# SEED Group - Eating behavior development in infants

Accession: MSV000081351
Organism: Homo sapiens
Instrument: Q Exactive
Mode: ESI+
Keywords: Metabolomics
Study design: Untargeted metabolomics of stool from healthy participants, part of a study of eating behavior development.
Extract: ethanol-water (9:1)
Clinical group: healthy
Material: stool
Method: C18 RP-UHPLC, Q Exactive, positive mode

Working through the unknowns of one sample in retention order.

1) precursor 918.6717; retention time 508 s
87.044(4)(C4H7O2+) 89.060(28)(C4H9O2+) 133.086(16) 311.294(100)(C20H39O2+) 312.297(7)
Best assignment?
[M+NH4]+ of C46H92O16; probably CCCCCCCCCCCCCCCCCC(=O)OCCOCCOCCOCCOCCOCCOCCOCCOCCOCCOCCOCCOCCOCCO or a near isomer. Confidence 0.70.
Chance of each structure for C46H92O16 [M+NH4]+: CCCCCCCCCCCCCCCCCC(=O)OCCOCCOCCOCCOCCOCCOCCOCCOCCOCCOCCOCCOCCOCCO (0.70); other (0.30)

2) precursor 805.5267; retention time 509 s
57.070(11)(C4H9+) 67.055(13)(C5H7+) 71.086(14)(C5H11+) 73.065(10)(C4H9O+) 81.070(22)(C6H9+) 87.044(23)(C4H7O2+) 89.060(54)(C4H9O2+) 93.070(13)(C7H9+) 95.086(16)(C7H11+) 107.086(11)(C8H11+) 109.101(13)(C8H13+) 119.086(10)(C9H11+) 121.101(15) 131.086(10)(C10H11+) 133.086(33) 135.117(11)(C10H15+) 495.243(13) 805.529(100)(C40H78NaO14+ precursor)
Best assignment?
C40H78NaO14+; most likely C40H78O14 as [M+Na]+. No structure assigned. A better scan would help confirm this. Confidence 0.88.
Chance of each structure for C40H78O14 [M+Na]+: CCCCCCCCCCCCCCCCCC(=O)OCCOCCOCCOCCOCCOCCOCCOCCOCCOCCOCC(=O)O (0.39); other (0.61)

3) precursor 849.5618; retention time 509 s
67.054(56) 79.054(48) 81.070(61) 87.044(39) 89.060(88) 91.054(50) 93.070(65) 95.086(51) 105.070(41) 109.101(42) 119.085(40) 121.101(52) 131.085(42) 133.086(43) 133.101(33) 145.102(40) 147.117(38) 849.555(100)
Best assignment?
Small ions: 147.117 C11H15+, 145.102 C11H13+, 131.085 C10H11+, 119.085 C9H11+, 109.101 C8H13+, 105.070 C8H9+, 95.086 C7H11+, 93.070 C7H9+, 91.054 C7H7+, 89.060 C4H9O2+, 87.044 C4H7O2+, 81.070 C6H9+, 79.054 C6H7+, 67.054 C5H7+. Possible markers: 91.054 (benzyl or tropylium), 89.060 (polyethylene glycol unit). No formula scored well. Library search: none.

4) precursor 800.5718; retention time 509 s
87.044(5)(C4H7O2+) 89.060(12)(C4H9O2+) 103.039(13)(C4H7O3+) 133.086(9) 311.294(100)(C20H39O2+) 312.297(7)
Identity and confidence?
[M+NH4]+ of C40H78O14; probably CCCCCCCCCCCCCCCCCC(=O)OCCOCCOCCOCCOCCOCCOCCOCCOCCOCCOCC(=O)O or a near isomer. Confidence 0.74.
Chance of each structure for C40H78O14 [M+NH4]+: CCCCCCCCCCCCCCCCCC(=O)OCCOCCOCCOCCOCCOCCOCCOCCOCCOCCOCC(=O)O (0.74); other (0.26)

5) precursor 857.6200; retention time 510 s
87.044(4)(C4H7O2+) 89.060(26)(C4H9O2+) 133.086(14) 311.294(100)(C20H39O2+) 312.297(10)
Annotation?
Best ion formula, uncertain: C44H89O15+. Confidence 0.73.

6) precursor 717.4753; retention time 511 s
59.050(9)(C3H7O+) 81.070(3)(C6H9+) 87.044(3)(C4H7O2+) 89.060(7)(C4H9O2+) 95.085(3)(C7H11+) 105.070(2)(C8H9+) 109.101(2)(C8H13+) 117.091(3)(C6H13O2+) 121.101(3) 133.086(3) 306.278(11) 307.282(3) 349.184(4) 363.163(2) 407.189(23)(C16H32NaO10+) 451.215(4) 659.469(9)(C34H68NaO10+ (loss of C2H2O2)) 717.476(100)(C36H70NaO12+ precursor)
What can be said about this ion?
C36H70NaO12+; most likely C36H70O12 as [M+Na]+. No structure assigned. A better scan would help confirm this. Confidence 0.79.
Chance of each structure for C36H70O12 [M+Na]+: CCCCCCCCCCCCCCCCCC(=O)OCCOCCOCCOCCOCCOCCOCCOCCOCC(=O)O (0.35); other (0.65)

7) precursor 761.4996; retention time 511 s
57.070(11)(C4H9+) 59.050(38)(C3H7O+) 71.086(8)(C5H11+) 73.065(7)(C4H9O+) 81.070(6)(C6H9+) 85.101(8)(C6H13+) 87.044(13)(C4H7O2+) 89.060(43)(C4H9O2+) 117.091(8)(C6H13O2+) 131.070(9)(C6H11O3+) 133.086(25) 177.113(6)(C8H17O4+) 184.074(10)(C9H12O4+•) 275.110(8)(C10H20NaO7+) 283.262(9)(C18H35O2+) 311.294(10)(C20H39O2+) 451.215(6) 761.502(100)(C38H74NaO13+ precursor)
What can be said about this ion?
Tentatively CCCCCCCCCCCCCCCCCC(=O)OCCOCCOCCOCCOCCOCCOCCOCCOCCOCC(=O)O or a related isomer (C38H74O13, [M+Na]+). A better scan would help confirm this. Confidence 0.67.
Chance of each structure for C38H74O13 [M+Na]+: CCCCCCCCCCCCCCCCCC(=O)OCCOCCOCCOCCOCCOCCOCCOCCOCCOCC(=O)O (0.67); other (0.33)

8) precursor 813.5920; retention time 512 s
89.060(22)(C4H9O2+) 133.086(12) 184.073(4) 311.294(100)(C20H39O2+) 312.297(11)
What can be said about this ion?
Tentatively CCCCCCCCCCCCCCCCCC(=O)OCCOCCOCCOCCOCCOCCOCCOCCOCCOCCOCCOCCO or a related isomer (C42H84O14, [M+H]+). Confidence 0.67.
Chance of each structure for C42H84O14 [M+H]+: CCCCCCCCCCCCCCCCCC(=O)OCCOCCOCCOCCOCCOCCOCCOCCOCCOCCOCCOCCO (0.67); other (0.33)

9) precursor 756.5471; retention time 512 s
59.050(6)(C3H7O+) 87.044(5)(C4H7O2+) 89.060(17)(C4H9O2+) 95.085(4)(C7H11+) 103.039(16)(C4H7O3+) 133.086(10) 311.294(100)(C20H39O2+) 312.297(6) 369.300(14)(C22H41O4+)
Identity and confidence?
[M+NH4]+ of C38H74O13; probably CCCCCCCCCCCCCCCCCC(=O)OCCOCCOCCOCCOCCOCCOCCOCCOCCOCC(=O)O or a near isomer. Confidence 0.72.
Chance of each structure for C38H74O13 [M+NH4]+: CCCCCCCCCCCCCCCCCC(=O)OCCOCCOCCOCCOCCOCCOCCOCCOCCOCC(=O)O (0.72); other (0.28)

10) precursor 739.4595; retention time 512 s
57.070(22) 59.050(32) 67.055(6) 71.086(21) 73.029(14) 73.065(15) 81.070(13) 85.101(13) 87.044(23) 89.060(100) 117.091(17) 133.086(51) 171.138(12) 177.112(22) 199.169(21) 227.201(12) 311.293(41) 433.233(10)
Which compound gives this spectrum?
Small ions: 117.091 C6H13O2+, 89.060 C4H9O2+, 87.044 C4H7O2+, 85.101 C6H13+, 81.070 C6H9+, 73.065 C4H9O+, 73.029 C3H5O2+, 71.086 C5H11+, 67.055 C5H7+, 59.050 C3H7O+, 57.070 C4H9+. Possible markers: 89.060 (polyethylene glycol unit). Ranked ion formulas (unconfirmed): C40H67O12+ (94% of fragment height). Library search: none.

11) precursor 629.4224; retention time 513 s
89.060(1)(C4H9O2+) 261.131(2)(C10H22NaO6+) 264.268(1) 275.109(3)(C10H20NaO7+) 319.136(27)(C12H24NaO8+) 345.153(1) 363.163(4) 571.418(2) 629.424(100)(C32H62NaO10+ precursor)
What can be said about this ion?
Tentatively CCCCCCCCCCCCCCCCCC(=O)OCCOCCOCCOCCOCCOCCOCC(=O)O or a related isomer (C32H62O10, [M+Na]+). Confidence 0.64.
Chance of each structure for C32H62O10 [M+Na]+: CCCCCCCCCCCCCCCCCC(=O)OCCOCCOCCOCCOCCOCCOCC(=O)O (0.64); polysorbate 60, CCCCCCCCCCCCCCCCCC(=O)OCCOCC(OCCO)C1OCC(OCCO)C1OCCO (0.03); other (0.33)

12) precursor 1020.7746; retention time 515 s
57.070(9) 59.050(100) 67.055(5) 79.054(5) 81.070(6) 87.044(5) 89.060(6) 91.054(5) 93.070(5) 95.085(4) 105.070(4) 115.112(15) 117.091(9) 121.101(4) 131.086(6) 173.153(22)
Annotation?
Small ions: 131.086 C10H11+, 115.112 C7H15O+, 91.054 C7H7+, 89.060 C4H9O2+, 87.044 C4H7O2+, 81.070 C6H9+, 67.055 C5H7+, 59.050 C3H7O+, 57.070 C4H9+. No formula scored well. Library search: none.

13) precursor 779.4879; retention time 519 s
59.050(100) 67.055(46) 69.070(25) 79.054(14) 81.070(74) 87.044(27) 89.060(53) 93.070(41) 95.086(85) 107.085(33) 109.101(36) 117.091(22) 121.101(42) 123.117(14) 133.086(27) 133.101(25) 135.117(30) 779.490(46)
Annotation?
Small ions: 135.117 C10H15+, 123.117 C9H15+, 117.091 C6H13O2+, 109.101 C8H13+, 107.085 C8H11+, 95.086 C7H11+, 93.070 C7H9+, 89.060 C4H9O2+, 87.044 C4H7O2+, 81.070 C6H9+, 79.054 C6H7+, 69.070 C5H9+, 67.055 C5H7+, 59.050 C3H7O+. Possible markers: 89.060 (polyethylene glycol unit). No formula scored well. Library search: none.

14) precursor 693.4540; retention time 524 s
59.050(31)(C3H7O+) 67.055(25)(C5H7+) 69.070(15)(C5H9+) 81.070(48)(C6H9+) 89.060(20) 93.070(13)(C7H9+) 95.086(55)(C7H11+) 109.101(30)(C8H13+) 115.075(28)(C6H11O2+) 121.101(18) 123.117(14)(C9H15+) 133.086(13) 135.117(17)(C10H15+) 453.372(12)(C29H50NaO2+) 513.391(42)(C31H54NaO4+) 573.412(38) 633.435(38) 693.455(100)(C37H66NaO10+ precursor)
Which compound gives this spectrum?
C37H66NaO10+; most likely C37H66O10 as [M+Na]+. No structure assigned. Confidence 0.78.

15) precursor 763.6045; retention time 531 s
57.070(10)(C4H9+) 59.050(100)(C3H7O+) 67.054(10)(C5H7+) 69.070(12)(C5H9+) 81.070(27)(C6H9+) 87.044(17)(C4H7O2+) 89.060(48) 93.070(14)(C7H9+) 95.086(28)(C7H11+) 97.065(11)(C6H9O+) 115.075(16)(C6H11O2+) 133.085(13) 159.117(10)(C12H15+) 177.112(11) 227.201(12)(C14H27O2+) 283.262(25)(C18H35O2+) 284.267(13) 393.296(70)(C22H42NaO4+)
What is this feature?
Tentatively Di(2-ethylhexyl) adipate, CCCCC(CC)COC(=O)CCCCC(=O)OCC(CC)CCCC (C22H42O4, [2M+Na]+). Class: Fatty Acyls. Another ion of the same compound would help confirm this. Confidence 0.69.
